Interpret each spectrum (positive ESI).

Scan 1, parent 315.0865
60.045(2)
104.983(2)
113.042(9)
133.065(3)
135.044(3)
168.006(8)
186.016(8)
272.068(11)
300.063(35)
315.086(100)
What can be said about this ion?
[M+H]+ of C17H14O6; probably Pectolinarigenin, COc1ccc(-c2cc(=O)c3c(O)c(OC)c(O)cc3o2)cc1 or a near isomer. Class: Flavonoids. Collision energy 27.5.
Structure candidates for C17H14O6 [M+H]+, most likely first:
0.17 Pectolinarigenin, COc1ccc(-c2cc(=O)c3c(O)c(OC)c(O)cc3o2)cc1
0.05 Pilloin, COc1cc(O)c2c(=O)cc(-c3ccc(OC)c(O)c3)oc2c1
0.05 Irisolidone, COc1ccc(-c2coc3cc(O)c(OC)c(O)c3c2=O)cc1
0.73 something else
Peak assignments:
133.065 C9H9O+
135.044 C8H7O2+
168.006 C7H4O5+•
186.016 C7H6O6+•
272.068 C15H12O5+•
300.063 C16H12O6+•
315.086 C17H15O6+ (precursor)

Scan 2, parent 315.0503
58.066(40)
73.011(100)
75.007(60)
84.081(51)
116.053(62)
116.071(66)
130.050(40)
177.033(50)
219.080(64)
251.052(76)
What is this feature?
Low-mass fragments fit 130.050 C5H8NO3+, 116.071 C5H10NO2+. No confident formula. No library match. Collision energy 27.5.

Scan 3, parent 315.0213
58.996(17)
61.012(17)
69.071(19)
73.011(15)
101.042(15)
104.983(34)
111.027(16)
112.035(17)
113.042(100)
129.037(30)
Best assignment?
Ranked ion formulas (unconfirmed): C10H11N4O4S2+ 0.09. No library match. Collision energy 27.5.

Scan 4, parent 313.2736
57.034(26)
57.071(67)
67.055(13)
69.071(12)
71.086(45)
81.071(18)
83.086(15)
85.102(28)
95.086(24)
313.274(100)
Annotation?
Probably MG 16:0, C19H38O4, as [M+H-H2O]+. Collision energy 27.5.
Peak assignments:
57.034 C3H5O+
57.071 C4H9+
67.055 C5H7+
69.071 C5H9+
71.086 C5H11+
81.071 C6H9+
83.086 C6H11+
85.102 C6H13+
95.086 C7H11+
313.274 C19H37O3+ (precursor)

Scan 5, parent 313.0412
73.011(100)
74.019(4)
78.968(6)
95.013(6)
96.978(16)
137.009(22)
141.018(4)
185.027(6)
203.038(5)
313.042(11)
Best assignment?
Mass differences fit C6H8O6 to 137.009. Low-mass fragments fit 95.013 C5H3O2+. No confident formula. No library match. Collision energy 27.5.

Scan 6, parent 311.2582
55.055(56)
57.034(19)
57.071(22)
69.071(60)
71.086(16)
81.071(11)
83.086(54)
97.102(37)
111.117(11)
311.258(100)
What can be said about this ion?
A weak lead: MG 16:1, C19H36O4, [M+H-H2O]+. Collision energy 27.5.
Peak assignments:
55.055 C4H7+
57.034 C3H5O+
57.071 C4H9+
69.071 C5H9+
71.086 C5H11+
81.071 C6H9+
83.086 C6H11+
97.102 C7H13+
111.117 C8H15+
311.258 C19H35O3+ (precursor)

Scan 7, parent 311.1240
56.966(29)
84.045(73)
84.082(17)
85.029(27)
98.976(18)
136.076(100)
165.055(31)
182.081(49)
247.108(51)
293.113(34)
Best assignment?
[M+H]+ of C14H18N2O6; probably alpha-Glutamyl-Tyrosine, NC(CCC(=O)O)C(=O)NC(Cc1ccc(O)cc1)C(=O)O or a near isomer. Class: Carboxylic acids and derivatives. Collision energy 27.5.
Structure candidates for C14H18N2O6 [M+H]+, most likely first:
0.88 alpha-Glutamyl-Tyrosine, NC(CCC(=O)O)C(=O)NC(Cc1ccc(O)cc1)C(=O)O
0.12 something else
Peak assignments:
84.045 C4H6NO+
84.082 C5H10N+
85.029 C4H5O2+
136.076 C8H10NO+
165.055 C9H9O3+
182.081 C9H12NO3+
247.108 C13H15N2O3+ (CH2O2 + H2O lost)
293.113 C14H17N2O5+ (H2O lost)

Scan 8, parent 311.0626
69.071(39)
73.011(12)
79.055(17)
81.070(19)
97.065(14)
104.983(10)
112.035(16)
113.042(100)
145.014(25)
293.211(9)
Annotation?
Low-mass fragments fit 97.065 C6H9O+, 81.070 C6H9+, 79.055 C6H7+. No confident formula. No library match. Collision energy 27.5.

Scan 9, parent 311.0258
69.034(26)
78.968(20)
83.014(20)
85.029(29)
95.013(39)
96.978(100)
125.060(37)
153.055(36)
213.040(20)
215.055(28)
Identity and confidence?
No confident formula. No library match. Collision energy 27.5.

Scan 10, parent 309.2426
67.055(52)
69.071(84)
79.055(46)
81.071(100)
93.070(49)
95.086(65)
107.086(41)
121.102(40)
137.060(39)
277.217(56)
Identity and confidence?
A weak lead: FA 18:3;O methyl ester, C19H32O3, [M+H]+. Collision energy 27.5.
Peak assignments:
67.055 C5H7+
69.071 C5H9+
79.055 C6H7+
81.071 C6H9+
93.070 C7H9+
95.086 C7H11+
107.086 C8H11+
121.102 C9H13+
137.060 C8H9O2+
277.217 C18H29O2+ (CH4O lost)

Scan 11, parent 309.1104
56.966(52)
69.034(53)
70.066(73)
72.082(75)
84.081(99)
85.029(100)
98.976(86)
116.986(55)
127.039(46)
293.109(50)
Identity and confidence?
Low-mass fragments fit 127.039 C6H7O3+. No confident formula. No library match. Collision energy 27.5.

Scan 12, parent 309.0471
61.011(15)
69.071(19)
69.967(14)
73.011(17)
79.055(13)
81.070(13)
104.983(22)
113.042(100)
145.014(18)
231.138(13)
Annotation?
Low-mass fragments fit 81.070 C6H9+, 79.055 C6H7+. No confident formula. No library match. Collision energy 27.5.

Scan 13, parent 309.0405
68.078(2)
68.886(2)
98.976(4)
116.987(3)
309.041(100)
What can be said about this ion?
Likely inorganic or metal-containing ion. Collision energy 27.5.

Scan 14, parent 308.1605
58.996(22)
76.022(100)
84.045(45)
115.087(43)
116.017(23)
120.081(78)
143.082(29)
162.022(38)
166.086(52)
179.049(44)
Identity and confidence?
Ion formula probably C15H22N3O4+. Class: Carboxylic acids and derivatives. Collision energy 27.5.
Peak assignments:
84.045 C4H6NO+
115.087 C5H11N2O+
120.081 C8H10N+
143.082 C6H11N2O2+
166.086 C9H12NO2+
179.049 C13H7O+

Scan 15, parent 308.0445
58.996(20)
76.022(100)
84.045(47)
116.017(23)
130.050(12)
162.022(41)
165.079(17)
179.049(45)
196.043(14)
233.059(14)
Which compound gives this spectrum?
Low-mass fragments fit 130.050 C5H8NO3+. No confident formula. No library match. Collision energy 27.5.

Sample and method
Organism listed for the study: Allium macrostemon
MS platform: Q Exactive
Title: Reference metabolome of Allium macrostemon, several tissues, redundant spectra removed
